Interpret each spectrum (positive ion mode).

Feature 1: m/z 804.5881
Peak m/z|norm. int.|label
164.009|92|C2H8NNaO4P+
237.079|97|
271.241|79|
289.253|255|C20H33O+
313.275|1185|C19H37O3+
335.332|59|
363.290|1287|C23H39O3+
385.274|1405|C25H37O3+
413.268|206|
414.272|231|C20H42NNaO4P+
420.324|774|
508.280|91|C25H44NNaO6P+
562.558|78|
601.518|1957|
619.528|1189|
636.556|2117|
641.593|164|
663.571|562|
681.584|70|
761.538|918|
802.029|67|
804.589|10000|precursor
Result: Ion formula probably C45H84NNaO7P+. Likely class: Glycerophospholipids. Another ion of the same compound would help confirm this. RT 7.7 min.

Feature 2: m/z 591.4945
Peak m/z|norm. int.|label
239.238|187|
257.247|138|
312.286|62|
313.274|5259|C19H37O3+
551.504|5161|C35H67O4+ (HNaO lost)
569.515|167|
586.537|903|
591.495|10000|precursor
Result: Ion formula probably C35H68NaO5+. RT 7.8 min.

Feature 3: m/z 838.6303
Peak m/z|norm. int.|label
146.981|116|C2H5NaO4P+
184.073|89|
341.306|93|C21H41O3+
365.305|300|C23H41O3+
392.293|172|
580.538|75|
615.574|153|
625.518|78|
627.534|404|
633.577|134|C39H78NaO4+
653.547|288|
655.560|546|
660.558|231|
683.596|1112|
721.504|1146|
756.583|1610|C41H84NNaO7P+ (C5H6O lost)
768.553|258|C41H80NNaO8P+ (C5H10 lost)
779.554|988|C43H81NaO8P+ (C3H9N lost)
780.590|113|
824.532|143|
824.620|1797|
838.631|10000|precursor
Result: Ion formula probably C46H90NNaO8P+. Likely class: Glycerophospholipids. A better scan would help confirm this. RT 7.7 min.

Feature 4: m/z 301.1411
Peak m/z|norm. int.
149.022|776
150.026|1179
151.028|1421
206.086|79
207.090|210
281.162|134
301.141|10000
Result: Composition C16H22NaO4+; not identified further. RT 7.7 min.

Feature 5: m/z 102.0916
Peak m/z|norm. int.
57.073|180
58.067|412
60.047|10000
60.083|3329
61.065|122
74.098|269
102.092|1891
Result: Ion formula probably C5H12NO+. RT 7.8 min.

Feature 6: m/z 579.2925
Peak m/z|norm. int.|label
149.022|213|
264.267|643|
265.270|106|
279.158|181|
292.300|122|
301.141|10000|C16H22NaO4+
391.286|635|
449.336|471|
449.354|185|
558.562|127|
576.511|104|
576.572|1227|
577.518|2888|
579.292|1164|precursor
Result: Ion formula probably C32H44NaO8+. RT 8.0 min.

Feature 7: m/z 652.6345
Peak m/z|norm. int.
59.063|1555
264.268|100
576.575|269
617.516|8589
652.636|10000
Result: Reads as inorganic or metal-containing ion. RT 7.9 min.

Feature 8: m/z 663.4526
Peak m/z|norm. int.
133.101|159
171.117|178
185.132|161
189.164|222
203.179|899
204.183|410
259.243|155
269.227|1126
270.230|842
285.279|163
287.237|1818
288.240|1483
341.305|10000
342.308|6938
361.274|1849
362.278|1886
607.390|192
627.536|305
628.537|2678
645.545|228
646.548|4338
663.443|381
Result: Ion formula probably C42H64O4P+. RT 8.0 min.

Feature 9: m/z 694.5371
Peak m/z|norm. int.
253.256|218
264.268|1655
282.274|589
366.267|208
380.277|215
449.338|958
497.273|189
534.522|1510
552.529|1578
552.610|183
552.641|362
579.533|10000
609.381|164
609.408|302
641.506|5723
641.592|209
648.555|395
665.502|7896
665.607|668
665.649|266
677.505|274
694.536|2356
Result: Ion formula probably C37H77NO8P+. A better scan would help confirm this. RT 7.8 min.

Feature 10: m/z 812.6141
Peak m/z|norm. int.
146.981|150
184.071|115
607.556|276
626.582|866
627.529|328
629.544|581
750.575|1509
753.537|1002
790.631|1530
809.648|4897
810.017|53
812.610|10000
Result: Composition C44H88NNaO8P+; not identified further. RT 7.6 min.

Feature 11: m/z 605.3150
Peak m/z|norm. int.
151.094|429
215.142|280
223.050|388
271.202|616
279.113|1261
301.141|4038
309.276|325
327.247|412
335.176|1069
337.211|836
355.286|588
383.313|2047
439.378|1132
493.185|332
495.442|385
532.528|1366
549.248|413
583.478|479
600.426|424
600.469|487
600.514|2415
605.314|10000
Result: Ion formula probably C33H51O6P2+. The call may need more than this one scan. RT 7.7 min.

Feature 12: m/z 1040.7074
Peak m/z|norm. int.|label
591.492|65|
633.582|91|
774.596|88|
835.654|111|
857.640|1588|
890.664|127|
908.243|182|
918.698|476|
981.633|2355|C59H91NaO8P+ (C3H9N lost)
1037.386|223|
1040.706|10000|precursor
Result: Probably PC 54:12, C62H100NO8P, as [M+Na]+. RT 7.8 min.

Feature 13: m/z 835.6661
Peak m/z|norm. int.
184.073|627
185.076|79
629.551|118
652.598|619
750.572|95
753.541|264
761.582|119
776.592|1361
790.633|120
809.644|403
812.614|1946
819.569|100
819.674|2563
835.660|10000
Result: Composition C47H93N2NaO6P+; not identified further. RT 7.6 min.

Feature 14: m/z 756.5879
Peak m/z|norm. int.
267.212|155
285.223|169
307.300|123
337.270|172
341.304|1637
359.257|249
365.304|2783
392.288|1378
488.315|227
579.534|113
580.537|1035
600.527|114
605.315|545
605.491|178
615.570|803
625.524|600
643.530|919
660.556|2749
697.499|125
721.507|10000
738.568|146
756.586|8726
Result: Ion formula probably C43H83NO7P+. RT 7.7 min.

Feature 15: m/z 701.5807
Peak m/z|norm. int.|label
59.062|197|
253.255|179|
264.268|497|C18H34N+
282.278|178|
327.288|139|
366.260|179|
407.253|212|
449.339|433|C26H45N2O4+
534.518|558|
552.346|151|
552.529|1014|C39H68O+•
553.332|155|
579.535|10000|C37H71O4+
641.515|2502|C41H69O5+ (C2H8N2 lost)
648.570|137|
665.462|259|
665.508|2722|
665.619|237|
694.374|149|
694.541|1897|
694.658|142|
701.584|423|precursor
Result: Ion formula probably C43H77N2O5+. Another ion of the same compound would help confirm this. RT 7.8 min.

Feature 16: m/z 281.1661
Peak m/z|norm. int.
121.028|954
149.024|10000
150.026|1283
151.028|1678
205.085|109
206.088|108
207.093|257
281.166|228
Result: Ion C16H23O4+, likely [M+H]+ of C16H22O4; structure open. What was isolated is the M+2 isotope of that ion. RT 8.0 min.

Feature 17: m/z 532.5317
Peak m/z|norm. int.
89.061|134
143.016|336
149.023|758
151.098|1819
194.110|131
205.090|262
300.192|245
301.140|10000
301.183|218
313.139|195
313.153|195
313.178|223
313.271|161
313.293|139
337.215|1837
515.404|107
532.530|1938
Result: Ion formula probably C32H70NO4+. A better scan would help confirm this. Much of the strong signal is not assigned to this ion. RT 7.7 min.

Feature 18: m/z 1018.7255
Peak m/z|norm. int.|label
125.000|109|C2H6O4P+
184.073|1776|C5H15NO4P+
184.961|69|
550.331|55|
708.497|135|
806.605|75|
813.684|284|C52H94O4P+
1014.698|257|
1015.478|883|
1018.726|10000|precursor
Result: Probably PC 54:12, C62H100NO8P, as [M+H]+. RT 7.8 min.

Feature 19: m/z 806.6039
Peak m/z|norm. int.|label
184.073|441|C5H15NO4P+
307.300|58|
311.294|55|
361.272|67|
385.277|62|
387.291|269|C25H39O3+
392.292|692|C20H43NO4P+
415.320|1528|C27H43O3+
420.325|133|
534.537|76|
538.323|141|
552.531|81|
579.532|1192|C37H71O4+
607.566|2715|C39H75O4+
641.514|308|
665.512|356|C39H72NO5P+•
665.588|762|C45H77O3+
694.542|268|
701.574|60|
748.592|2637|
788.592|68|
806.609|10000|precursor
Result: Ion formula probably C47H85NO7P+. RT 7.8 min.

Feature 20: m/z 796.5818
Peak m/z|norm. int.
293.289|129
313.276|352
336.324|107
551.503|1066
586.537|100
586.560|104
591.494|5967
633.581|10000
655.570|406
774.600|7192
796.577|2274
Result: Ion C43H84NNaO8P+, likely [M+Na]+ of C43H84NO8P; structure open. RT 7.8 min.

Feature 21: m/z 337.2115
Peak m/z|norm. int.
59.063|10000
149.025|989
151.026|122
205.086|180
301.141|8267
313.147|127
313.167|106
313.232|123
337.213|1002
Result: Reads as metal adduct ion. RT 7.7 min.

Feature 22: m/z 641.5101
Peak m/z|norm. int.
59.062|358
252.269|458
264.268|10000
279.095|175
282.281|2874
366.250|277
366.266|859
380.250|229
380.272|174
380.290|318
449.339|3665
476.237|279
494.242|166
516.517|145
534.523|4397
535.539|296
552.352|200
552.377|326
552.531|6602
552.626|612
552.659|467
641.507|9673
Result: Ion formula probably C39H70NaO5+. Another ion of the same compound would help confirm this. Much of the strong signal is not assigned to this ion. RT 7.8 min.

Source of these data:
Sample origin: Mus musculus
Sex: female
Method: QTOF positive mode
Time: 1 year old
Material: retinal tissue
Title: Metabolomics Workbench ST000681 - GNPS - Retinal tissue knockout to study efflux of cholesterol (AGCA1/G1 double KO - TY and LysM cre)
